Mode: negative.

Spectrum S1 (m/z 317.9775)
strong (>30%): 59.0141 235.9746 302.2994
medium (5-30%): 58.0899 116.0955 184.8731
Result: Probably not a sample metabolite as such: salt cluster ion, C6H11NO8PNaK-. tR 2.1 min. CE 40.

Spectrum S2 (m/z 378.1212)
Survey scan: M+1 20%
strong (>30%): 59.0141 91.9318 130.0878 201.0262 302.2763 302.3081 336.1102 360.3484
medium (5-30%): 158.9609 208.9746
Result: Neutral losses: C2H2O to 336.1102. tR 2.1 min. CE 40.

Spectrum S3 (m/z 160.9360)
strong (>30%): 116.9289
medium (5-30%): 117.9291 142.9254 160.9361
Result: Likely inorganic or metal-containing ion. tR 2.1 min. CE 40.

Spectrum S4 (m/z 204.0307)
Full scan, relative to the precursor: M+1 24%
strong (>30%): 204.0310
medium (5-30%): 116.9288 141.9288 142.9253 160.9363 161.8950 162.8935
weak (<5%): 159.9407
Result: Likely inorganic or metal-containing ion. tR 2.1 min. CE 40.

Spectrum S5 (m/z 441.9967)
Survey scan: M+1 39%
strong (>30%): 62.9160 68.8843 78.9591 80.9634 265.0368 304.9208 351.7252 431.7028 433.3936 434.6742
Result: Likely inorganic or metal-containing ion. tR 2.2 min. CE 40.

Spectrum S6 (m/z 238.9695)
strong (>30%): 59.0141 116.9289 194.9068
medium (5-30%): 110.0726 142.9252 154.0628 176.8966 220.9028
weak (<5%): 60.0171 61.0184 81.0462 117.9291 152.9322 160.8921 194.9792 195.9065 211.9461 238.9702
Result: No annotation. The spectrum may be mixed. tR 2.2 min. CE 40.

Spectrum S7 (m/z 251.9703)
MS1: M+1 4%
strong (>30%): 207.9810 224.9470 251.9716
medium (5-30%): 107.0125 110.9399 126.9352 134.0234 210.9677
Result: Likely inorganic or metal-containing ion. tR 2.2 min. CE 40.

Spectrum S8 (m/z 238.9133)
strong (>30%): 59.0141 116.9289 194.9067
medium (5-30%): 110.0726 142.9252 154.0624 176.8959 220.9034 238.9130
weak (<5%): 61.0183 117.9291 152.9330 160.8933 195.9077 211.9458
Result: Likely inorganic or metal-containing ion. The spectrum may be mixed. tR 2.2 min. CE 40.

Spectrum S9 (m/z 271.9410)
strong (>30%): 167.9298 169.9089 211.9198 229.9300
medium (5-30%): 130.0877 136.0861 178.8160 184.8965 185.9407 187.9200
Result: Likely inorganic or metal-containing ion. tR 2.2 min. CE 40.

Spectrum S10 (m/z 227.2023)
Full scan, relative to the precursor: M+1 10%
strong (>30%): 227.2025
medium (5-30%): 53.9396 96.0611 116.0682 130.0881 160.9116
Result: Best ion formula, uncertain: C14H27O2-. tR 2.2 min. CE 40.

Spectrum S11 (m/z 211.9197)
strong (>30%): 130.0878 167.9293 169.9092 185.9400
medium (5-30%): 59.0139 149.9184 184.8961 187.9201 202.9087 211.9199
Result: Likely inorganic or metal-containing ion. tR 2.2 min. CE 40.

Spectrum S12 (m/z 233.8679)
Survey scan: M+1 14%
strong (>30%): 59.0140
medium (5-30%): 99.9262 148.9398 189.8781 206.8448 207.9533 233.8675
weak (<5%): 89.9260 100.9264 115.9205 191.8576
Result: Likely inorganic or metal-containing ion. tR 2.2 min. CE 40.

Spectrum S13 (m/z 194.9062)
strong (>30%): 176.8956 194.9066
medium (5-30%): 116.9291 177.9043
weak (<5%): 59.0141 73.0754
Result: Likely inorganic or metal-containing ion. tR 2.2 min. CE 40.

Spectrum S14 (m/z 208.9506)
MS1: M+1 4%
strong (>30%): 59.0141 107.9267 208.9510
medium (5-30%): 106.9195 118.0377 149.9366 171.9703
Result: Likely inorganic or metal-containing ion. tR 2.2 min. CE 40.

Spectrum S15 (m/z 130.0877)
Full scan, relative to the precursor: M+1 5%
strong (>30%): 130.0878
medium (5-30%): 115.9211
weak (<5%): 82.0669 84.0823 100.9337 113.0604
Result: Ion formula C6H12NO2-; adduct and structure open. tR 2.2 min. CE 40.

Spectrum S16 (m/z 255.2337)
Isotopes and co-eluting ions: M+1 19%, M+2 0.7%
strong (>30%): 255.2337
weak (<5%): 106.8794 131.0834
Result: Best ion formula, uncertain: C16H31O2-. This scan alone may not settle the call. tR 2.2 min. CE 40.

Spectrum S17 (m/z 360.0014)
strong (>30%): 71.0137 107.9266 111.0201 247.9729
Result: Likely inorganic or metal-containing ion. This scan alone may not settle the call. tR 2.2 min. CE 40.

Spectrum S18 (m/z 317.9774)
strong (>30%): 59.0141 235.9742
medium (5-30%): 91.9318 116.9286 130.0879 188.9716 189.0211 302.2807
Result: Probably not a sample metabolite as such: salt cluster ion, C6H11NO8PNaK-. tR 2.3 min. CE 40.

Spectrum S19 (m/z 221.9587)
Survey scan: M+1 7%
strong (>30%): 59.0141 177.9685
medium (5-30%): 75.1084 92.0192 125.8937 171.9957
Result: Neutral losses: CO2 to 177.9685. tR 2.3 min. CE 40.

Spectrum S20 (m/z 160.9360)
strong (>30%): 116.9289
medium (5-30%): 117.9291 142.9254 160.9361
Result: Likely inorganic or metal-containing ion. tR 2.3 min. CE 40.

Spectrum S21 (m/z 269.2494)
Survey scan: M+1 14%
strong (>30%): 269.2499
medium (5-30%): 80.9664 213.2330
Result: Ion formula C17H33O2-; adduct and structure open. This scan alone may not settle the call. tR 2.3 min. CE 40.

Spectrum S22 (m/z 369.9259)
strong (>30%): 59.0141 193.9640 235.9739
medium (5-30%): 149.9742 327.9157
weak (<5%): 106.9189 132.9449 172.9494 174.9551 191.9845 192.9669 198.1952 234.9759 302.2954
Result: Likely inorganic or metal-containing ion. tR 2.4 min. CE 40.

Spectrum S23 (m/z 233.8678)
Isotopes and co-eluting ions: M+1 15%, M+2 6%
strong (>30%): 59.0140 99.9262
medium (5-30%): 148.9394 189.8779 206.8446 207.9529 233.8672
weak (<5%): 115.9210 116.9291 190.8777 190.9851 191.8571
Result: Likely inorganic or metal-containing ion. tR 2.4 min. CE 40.

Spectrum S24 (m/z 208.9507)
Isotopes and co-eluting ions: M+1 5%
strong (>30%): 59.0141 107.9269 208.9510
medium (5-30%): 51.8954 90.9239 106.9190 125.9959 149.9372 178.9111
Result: Likely inorganic or metal-containing ion. tR 2.4 min. CE 40.

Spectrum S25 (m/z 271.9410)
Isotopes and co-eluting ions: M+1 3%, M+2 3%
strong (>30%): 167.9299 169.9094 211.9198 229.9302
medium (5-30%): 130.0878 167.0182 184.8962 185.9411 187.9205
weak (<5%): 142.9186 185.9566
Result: Likely inorganic or metal-containing ion. tR 2.4 min. CE 40.

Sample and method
Source: Mus musculus
MS platform: Thermo Q Exactive HF hybrid Orbitrap
Material: anterior cingulate cortex
Genotype: Shank3b knockout
Run details: chromatography: Reversed phase; Thermo Hypersil GOLD aQ (100 x 2.1mm,1.9um); sample source: Anterior Cingulate Cortex; treatment: KO
Dataset: Metabolic analysis of Anterior Cingulate Cortex in two Autism Spectrum Disorder mouse models
